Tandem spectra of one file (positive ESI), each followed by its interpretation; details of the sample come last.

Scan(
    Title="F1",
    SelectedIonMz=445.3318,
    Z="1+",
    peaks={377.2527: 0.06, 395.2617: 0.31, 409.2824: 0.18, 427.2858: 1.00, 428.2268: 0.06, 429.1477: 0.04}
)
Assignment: The ion is C28H45O4+. This scan alone may not settle the call. Some main peaks are unassigned, so the spectrum may be mixed. Retention time: 7.1 min.

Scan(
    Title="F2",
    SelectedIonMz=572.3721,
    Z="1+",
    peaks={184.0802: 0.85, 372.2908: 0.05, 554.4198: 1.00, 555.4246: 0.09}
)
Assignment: The ion is C30H55NO7P+. This scan alone may not settle the call. Retention time: 7.4 min.

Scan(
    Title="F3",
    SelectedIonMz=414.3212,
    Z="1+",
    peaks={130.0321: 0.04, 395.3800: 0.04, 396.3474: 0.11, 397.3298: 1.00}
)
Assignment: Ion formula probably C23H44NO5+. This scan alone may not settle the call. Some main peaks are unassigned, so the spectrum may be mixed. Retention time: 7.0 min.

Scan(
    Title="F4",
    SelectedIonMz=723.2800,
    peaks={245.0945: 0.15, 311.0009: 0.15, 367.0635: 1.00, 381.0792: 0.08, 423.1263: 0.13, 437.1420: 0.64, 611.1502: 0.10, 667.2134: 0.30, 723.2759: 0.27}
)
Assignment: Ranked ion formulas (unconfirmed): C28H48N2NaO18+ (81% of fragment height). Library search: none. Retention time: 7.2 min.

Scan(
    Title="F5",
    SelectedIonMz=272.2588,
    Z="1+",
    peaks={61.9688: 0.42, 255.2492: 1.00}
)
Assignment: The ion is C16H34NO2+. Some main peaks are unassigned, so the spectrum may be mixed. Retention time: 7.2 min.

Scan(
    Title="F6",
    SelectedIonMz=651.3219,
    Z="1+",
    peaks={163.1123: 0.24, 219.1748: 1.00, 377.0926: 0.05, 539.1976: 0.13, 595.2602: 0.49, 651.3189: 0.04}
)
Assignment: Mass differences fit C4H8 to 595.2602. Ranked ion formulas (unconfirmed): C30H51O15+ (100% of fragment height). The first would be C30H50O15 as [M+H]+. If C30H51O15+: fragments: 595.2602 C26H43O15+, 539.1976 C22H35O15+, 377.0926 C11H21O14+, 219.1748 C15H23O+, 163.1123 C11H15O+. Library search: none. Retention time: 7.1 min.

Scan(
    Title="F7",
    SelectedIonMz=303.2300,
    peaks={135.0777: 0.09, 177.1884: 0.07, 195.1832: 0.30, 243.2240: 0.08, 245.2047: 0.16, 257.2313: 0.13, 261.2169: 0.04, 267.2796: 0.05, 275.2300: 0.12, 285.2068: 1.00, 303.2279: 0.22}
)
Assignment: Ion formula probably C18H32NaO2+. This scan alone may not settle the call. Some main peaks are unassigned, so the spectrum may be mixed. Retention time: 7.0 min.

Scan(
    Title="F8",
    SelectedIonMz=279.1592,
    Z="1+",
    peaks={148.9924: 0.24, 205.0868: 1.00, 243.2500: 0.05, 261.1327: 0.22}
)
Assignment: Ion formula probably C16H23O4+. Confidence 0.87. Retention time: 7.5 min.
Assigned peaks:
- m/z 205.0868 C12H13O3+ (loss of C4H10O)

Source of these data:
Organism: Homo sapiens
Mass spectrometer: LTQ Velos ETD
Material: cerebrospinal fluid
Method: LC-MS/MS lipidomics, positive mode
Clinical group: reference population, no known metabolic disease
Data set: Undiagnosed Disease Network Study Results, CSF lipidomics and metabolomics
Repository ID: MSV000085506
